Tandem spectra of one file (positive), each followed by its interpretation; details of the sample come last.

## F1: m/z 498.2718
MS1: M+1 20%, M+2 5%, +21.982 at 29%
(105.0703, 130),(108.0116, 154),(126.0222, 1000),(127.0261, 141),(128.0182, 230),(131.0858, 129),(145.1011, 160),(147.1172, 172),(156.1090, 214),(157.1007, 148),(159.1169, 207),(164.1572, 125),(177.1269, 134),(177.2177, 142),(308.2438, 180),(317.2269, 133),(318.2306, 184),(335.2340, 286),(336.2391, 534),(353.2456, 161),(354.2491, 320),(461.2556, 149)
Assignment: Small ions: 159.1169 C12H15+, 157.1007 C12H13+, 147.1172 C11H15+, 145.1011 C11H13+, 131.0858 C10H11+, 105.0703 C8H9+. No formula scored well. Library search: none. RT = 641 s Collision energy 15.

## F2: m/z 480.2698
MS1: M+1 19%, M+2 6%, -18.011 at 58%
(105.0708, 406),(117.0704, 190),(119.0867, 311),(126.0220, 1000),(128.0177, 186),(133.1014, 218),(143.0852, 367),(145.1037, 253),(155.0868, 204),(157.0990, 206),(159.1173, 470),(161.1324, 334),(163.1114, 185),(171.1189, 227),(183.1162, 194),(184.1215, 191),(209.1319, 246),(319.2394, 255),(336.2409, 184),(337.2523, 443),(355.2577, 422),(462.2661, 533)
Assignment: Small ions: 161.1324 C12H17+, 159.1173 C12H15+, 143.0852 C11H11+, 133.1014 C10H13+, 117.0704 C9H9+, 105.0708 C8H9+. No formula scored well. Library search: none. RT = 642 s Collision energy 15.

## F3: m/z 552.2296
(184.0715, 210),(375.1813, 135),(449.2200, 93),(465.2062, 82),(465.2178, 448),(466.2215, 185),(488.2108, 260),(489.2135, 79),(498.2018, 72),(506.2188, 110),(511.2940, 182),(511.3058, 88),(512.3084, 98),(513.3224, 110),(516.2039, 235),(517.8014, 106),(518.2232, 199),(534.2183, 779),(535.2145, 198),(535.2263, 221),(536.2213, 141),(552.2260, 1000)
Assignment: Tentative formulas, best first: C30H32F2N3O5+ 0.25. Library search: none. The spectrum may be mixed. RT = 642 s Collision energy 15.

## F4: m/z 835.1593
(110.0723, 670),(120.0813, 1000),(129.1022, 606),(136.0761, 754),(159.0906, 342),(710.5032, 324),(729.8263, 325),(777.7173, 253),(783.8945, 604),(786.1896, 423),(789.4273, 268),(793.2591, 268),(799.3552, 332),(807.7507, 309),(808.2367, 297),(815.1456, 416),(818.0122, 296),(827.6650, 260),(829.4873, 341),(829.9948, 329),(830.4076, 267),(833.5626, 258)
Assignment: Small ions: 136.0761 C8H10NO+, 120.0813 C8H10N+. Possible markers: 136.0761 (tyrosine immonium), 120.0813 (phenylalanine immonium). No formula scored well. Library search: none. The spectrum may be mixed. RT = 645 s Collision energy 15.

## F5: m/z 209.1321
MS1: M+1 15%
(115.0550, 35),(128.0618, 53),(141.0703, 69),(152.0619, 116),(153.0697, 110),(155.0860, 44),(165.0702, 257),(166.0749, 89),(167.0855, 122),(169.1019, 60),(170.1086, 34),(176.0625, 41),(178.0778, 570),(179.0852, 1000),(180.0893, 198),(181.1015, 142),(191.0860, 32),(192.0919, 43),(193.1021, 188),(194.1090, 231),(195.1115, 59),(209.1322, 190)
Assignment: Ion formula probably C16H17+. Another ion of the same compound would help confirm this. RT = 652 s Collision energy 15.
Assigned peaks: 141.0703 C11H9+ (C5H8 lost) | 152.0619 C12H8+• | 153.0697 C12H9+ (C4H8 lost) | 155.0860 C12H11+ (C4H6 lost) | 165.0702 C13H9+ (C3H8 lost) | 167.0855 C13H11+ (C3H6 lost) | 169.1019 C13H13+ (C3H4 lost) | 179.0852 C14H11+ (C2H6 lost) | 181.1015 C14H13+ (C2H4 lost) | 193.1021 C15H13+ (CH4 lost) | 194.1090 C15H14+• | 209.1322 C16H17+ precursor

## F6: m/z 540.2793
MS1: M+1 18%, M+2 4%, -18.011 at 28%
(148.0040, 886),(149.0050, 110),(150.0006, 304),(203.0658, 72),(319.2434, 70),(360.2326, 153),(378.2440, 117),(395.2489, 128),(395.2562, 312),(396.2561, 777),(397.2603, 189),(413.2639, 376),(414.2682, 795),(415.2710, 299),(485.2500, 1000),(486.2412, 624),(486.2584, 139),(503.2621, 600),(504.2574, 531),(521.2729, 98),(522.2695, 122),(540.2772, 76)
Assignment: No formula scored well. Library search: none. RT = 656 s Collision energy 15.

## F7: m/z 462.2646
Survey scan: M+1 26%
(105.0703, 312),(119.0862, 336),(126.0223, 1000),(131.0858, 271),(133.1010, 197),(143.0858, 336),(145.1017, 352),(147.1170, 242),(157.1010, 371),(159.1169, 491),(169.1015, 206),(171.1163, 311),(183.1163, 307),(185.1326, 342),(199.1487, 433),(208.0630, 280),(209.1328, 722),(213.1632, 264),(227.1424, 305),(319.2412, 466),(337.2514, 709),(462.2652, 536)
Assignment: Small ions: 171.1163 C13H15+, 169.1015 C13H13+, 159.1169 C12H15+, 157.1010 C12H13+, 147.1170 C11H15+, 145.1017 C11H13+, 143.0858 C11H11+, 133.1010 C10H13+, 131.0858 C10H11+, 119.0862 C9H11+, 105.0703 C8H9+. No formula scored well. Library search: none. RT = 659 s Collision energy 15.

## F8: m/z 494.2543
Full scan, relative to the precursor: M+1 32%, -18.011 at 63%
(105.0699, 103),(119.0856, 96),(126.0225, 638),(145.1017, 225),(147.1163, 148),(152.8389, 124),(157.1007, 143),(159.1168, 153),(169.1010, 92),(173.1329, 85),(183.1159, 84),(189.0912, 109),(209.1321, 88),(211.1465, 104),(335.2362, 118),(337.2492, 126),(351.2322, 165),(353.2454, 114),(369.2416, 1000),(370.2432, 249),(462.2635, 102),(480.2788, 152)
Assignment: Ion formula probably C26H40NO6S+. RT = 661 s Collision energy 15.
Assigned peaks: 105.0699 C8H9+ | 119.0856 C9H11+ | 126.0225 C2H8NO3S+ | 145.1017 C11H13+ | 147.1163 C11H15+ | 157.1007 C12H13+ | 159.1168 C12H15+ | 169.1010 C13H13+ | 173.1329 C13H17+ | 189.0912 C12H13O2+ | 209.1321 C16H17+ | 335.2362 C24H31O+ (C2H9NO5S lost) | 351.2322 C24H31O2+ (C2H9NO4S lost) | 369.2416 C24H33O3+ (C2H7NO3S lost)

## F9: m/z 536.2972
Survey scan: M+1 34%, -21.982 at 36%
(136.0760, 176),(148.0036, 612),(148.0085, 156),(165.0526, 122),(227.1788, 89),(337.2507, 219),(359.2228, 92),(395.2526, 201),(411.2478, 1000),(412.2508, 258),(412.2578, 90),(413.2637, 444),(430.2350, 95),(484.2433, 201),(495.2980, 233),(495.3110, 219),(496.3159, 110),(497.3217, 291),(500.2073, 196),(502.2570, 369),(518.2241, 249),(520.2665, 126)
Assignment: Small ions: 136.0760 C8H10NO+. Possible markers: 136.0760 (tyrosine immonium). No formula scored well. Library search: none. RT = 674 s Collision energy 15.

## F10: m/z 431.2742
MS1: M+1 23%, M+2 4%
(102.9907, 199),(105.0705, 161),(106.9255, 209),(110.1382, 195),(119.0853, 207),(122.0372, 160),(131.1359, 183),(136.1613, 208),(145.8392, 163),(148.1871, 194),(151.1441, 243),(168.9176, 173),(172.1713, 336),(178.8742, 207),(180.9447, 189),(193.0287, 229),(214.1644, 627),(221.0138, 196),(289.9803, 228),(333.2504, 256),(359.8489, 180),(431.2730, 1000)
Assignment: Small ions: 119.0853 C9H11+, 105.0705 C8H9+. No formula scored well. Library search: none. RT = 676 s Collision energy 15.

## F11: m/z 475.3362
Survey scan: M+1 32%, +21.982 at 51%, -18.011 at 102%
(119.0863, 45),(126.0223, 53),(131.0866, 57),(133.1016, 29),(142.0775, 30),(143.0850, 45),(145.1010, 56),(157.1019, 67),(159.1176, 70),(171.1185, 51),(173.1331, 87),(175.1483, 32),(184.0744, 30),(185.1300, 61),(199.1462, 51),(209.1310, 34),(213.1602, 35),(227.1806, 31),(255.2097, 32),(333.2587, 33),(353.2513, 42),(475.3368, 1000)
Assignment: Small ions: 173.1331 C13H17+, 159.1176 C12H15+, 157.1019 C12H13+, 145.1010 C11H13+, 143.0850 C11H11+, 133.1016 C10H13+, 119.0863 C9H11+. No formula scored well. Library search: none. RT = 687 s Collision energy 15.

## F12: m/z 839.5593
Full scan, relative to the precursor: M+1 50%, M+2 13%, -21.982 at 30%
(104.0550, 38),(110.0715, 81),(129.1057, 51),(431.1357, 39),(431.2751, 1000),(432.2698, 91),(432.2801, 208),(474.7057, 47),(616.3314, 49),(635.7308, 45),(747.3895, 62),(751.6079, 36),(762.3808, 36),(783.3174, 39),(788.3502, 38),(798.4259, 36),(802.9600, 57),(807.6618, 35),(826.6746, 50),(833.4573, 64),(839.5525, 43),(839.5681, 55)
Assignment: Composition C48H80NaO10+; not identified further. This scan alone may not settle the call. RT = 695 s Collision energy 15.
Assigned peaks: 431.2751 C33H35+ | 839.5681 C48H80NaO10+ precursor

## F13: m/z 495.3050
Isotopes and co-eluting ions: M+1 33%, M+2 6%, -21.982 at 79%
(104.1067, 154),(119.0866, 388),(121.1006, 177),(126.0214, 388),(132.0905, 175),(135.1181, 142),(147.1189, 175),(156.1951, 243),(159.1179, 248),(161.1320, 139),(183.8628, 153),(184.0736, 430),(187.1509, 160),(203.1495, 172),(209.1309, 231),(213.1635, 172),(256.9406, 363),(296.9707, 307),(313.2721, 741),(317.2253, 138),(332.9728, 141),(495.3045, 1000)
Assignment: Small ions: 161.1320 C12H17+, 159.1179 C12H15+, 121.1006 C9H13+, 104.1067 C5H14NO+. Possible markers: 104.1067 (choline). No formula scored well. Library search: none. RT = 699 s Collision energy 15.

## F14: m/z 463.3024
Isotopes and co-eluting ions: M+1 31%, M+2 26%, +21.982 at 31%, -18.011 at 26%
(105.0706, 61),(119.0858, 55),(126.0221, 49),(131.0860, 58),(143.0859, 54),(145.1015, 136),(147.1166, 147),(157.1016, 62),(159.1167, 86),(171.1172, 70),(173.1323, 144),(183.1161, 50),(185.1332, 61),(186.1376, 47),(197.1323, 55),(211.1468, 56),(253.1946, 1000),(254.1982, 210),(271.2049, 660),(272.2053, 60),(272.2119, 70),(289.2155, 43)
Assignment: Ion formula probably C27H43O6+. RT = 704 s Collision energy 15.
Assigned peaks: 105.0706 C8H9+ | 119.0858 C9H11+ | 131.0860 C10H11+ | 143.0859 C11H11+ | 145.1015 C11H13+ | 147.1166 C11H15+ | 157.1016 C12H13+ | 159.1167 C12H15+ | 171.1172 C13H15+ | 173.1323 C13H17+ | 185.1332 C14H17+ | 197.1323 C15H17+ | 253.1946 C19H25+ | 271.2049 C19H27O+ (C8H16O5 lost) | 289.2155 C19H29O2+ (C8H14O4 lost)

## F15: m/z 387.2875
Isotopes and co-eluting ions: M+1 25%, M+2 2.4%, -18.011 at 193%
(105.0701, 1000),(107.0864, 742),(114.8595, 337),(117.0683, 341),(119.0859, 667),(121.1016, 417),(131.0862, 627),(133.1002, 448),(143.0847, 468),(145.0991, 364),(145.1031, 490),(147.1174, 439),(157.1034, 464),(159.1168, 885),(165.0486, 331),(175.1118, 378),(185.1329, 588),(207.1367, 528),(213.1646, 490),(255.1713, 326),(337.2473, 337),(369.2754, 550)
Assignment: Tentative formulas, best first: C25H39O3+ 0.91. Assuming C25H39O3+: main product ions: 213.1646 C16H21+, 185.1329 C14H17+, 175.1118 C12H15O+, 159.1168 C12H15+, 147.1174 C11H15+, 131.0862 C10H11+, 121.1016 C9H13+, 119.0859 C9H11+, 107.0864 C8H11+, 105.0701 C8H9+. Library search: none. RT = 716 s Collision energy 15.

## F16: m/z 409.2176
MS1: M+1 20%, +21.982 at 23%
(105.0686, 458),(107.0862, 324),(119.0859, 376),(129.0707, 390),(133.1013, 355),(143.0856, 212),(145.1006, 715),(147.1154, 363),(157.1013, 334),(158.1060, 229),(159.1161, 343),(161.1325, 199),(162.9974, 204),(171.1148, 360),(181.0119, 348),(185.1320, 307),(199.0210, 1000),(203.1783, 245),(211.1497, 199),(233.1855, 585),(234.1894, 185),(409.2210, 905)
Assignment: Ion formula probably C20H34NaO7+. This scan alone may not settle the call. RT = 719 s Collision energy 15.
Assigned peaks: 107.0862 C8H11+ | 119.0859 C9H11+ | 129.0707 C10H9+ | 133.1013 C10H13+ | 143.0856 C11H11+ | 145.1006 C11H13+ | 157.1013 C12H13+ | 161.1325 C12H17+ | 181.0119 C6H6NaO5+ | 185.1320 C14H17+ | 199.0210 C6H8NaO6+ | 409.2210 C20H34NaO7+ precursor

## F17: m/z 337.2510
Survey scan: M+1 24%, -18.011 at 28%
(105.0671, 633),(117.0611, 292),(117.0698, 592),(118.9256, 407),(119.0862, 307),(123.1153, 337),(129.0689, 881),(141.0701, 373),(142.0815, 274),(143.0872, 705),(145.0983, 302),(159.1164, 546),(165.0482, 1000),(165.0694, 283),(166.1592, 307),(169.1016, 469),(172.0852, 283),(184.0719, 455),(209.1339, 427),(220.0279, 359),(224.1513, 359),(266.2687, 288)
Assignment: Small ions: 169.1016 C13H13+, 159.1164 C12H15+, 141.0701 C11H9+, 119.0862 C9H11+, 117.0698 C9H9+. No formula scored well. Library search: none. RT = 726 s Collision energy 15.

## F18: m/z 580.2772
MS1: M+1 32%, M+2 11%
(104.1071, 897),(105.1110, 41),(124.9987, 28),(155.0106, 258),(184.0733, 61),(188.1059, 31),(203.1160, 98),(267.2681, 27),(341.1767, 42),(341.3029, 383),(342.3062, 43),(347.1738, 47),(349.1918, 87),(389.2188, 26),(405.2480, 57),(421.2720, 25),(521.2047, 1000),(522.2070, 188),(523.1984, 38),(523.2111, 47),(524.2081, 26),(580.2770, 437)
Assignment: Ion formula probably C28H48KNO7P+. Another ion of the same compound would help confirm this. RT = 735 s Collision energy 15.

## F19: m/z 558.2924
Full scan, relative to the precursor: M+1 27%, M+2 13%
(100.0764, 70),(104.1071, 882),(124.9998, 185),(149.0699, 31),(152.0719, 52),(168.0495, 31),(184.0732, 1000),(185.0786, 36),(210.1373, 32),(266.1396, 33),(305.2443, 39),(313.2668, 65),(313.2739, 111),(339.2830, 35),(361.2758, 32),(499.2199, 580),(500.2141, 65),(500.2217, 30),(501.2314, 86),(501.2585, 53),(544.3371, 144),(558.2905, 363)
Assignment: Tentatively the lipid LPC 18:2 (C26H50NO7P, [M+K]+). Another ion of the same compound would help confirm this. RT = 759 s Collision energy 15.
Assigned peaks: 100.0764 C5H10NO+ | 104.1071 C5H14NO+ | 313.2739 C19H37O3+ | 558.2905 C26H50KNO7P+ precursor

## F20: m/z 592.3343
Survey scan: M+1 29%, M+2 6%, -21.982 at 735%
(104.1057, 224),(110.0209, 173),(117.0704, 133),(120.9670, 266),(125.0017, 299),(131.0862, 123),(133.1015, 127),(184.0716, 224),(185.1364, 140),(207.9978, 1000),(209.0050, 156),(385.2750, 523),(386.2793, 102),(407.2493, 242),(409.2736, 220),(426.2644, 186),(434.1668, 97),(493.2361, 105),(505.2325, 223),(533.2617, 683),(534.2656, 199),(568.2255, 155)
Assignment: Tentatively the lipid LPC 22:5 (C30H52NO7P, [M+Na]+). Another ion of the same compound would help confirm this. RT = 764 s Collision energy 15.
Assigned peaks: 110.0209 C3H5NNaO2+ | 117.0704 C9H9+ | 131.0862 C10H11+ | 133.1015 C10H13+ | 207.9978 C3H8NNaO6P+ | 385.2750 C25H37O3+ | 505.2325 C25H39NaO7P+ (C5H13N lost)

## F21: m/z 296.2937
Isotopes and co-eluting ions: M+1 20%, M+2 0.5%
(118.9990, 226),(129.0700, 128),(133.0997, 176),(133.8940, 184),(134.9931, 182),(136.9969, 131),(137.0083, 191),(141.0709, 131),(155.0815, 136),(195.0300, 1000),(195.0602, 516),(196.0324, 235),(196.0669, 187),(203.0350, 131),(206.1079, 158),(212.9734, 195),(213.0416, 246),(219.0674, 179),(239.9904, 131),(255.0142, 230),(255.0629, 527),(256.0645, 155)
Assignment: No formula scored well. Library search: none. RT = 765 s Collision energy 15.

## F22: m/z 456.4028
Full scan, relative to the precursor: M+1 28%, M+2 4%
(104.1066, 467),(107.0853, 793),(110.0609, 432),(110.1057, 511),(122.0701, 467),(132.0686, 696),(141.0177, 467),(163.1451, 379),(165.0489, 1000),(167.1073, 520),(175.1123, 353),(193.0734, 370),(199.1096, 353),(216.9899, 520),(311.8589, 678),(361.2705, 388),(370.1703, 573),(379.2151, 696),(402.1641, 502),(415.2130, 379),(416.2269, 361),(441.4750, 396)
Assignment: Small ions: 110.0609 C6H8NO+, 107.0853 C8H11+, 104.1066 C5H14NO+. Possible markers: 104.1066 (choline). No formula scored well. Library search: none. RT = 790 s Collision energy 15.

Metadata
Acquired on: Waters SYNAPT G2-S
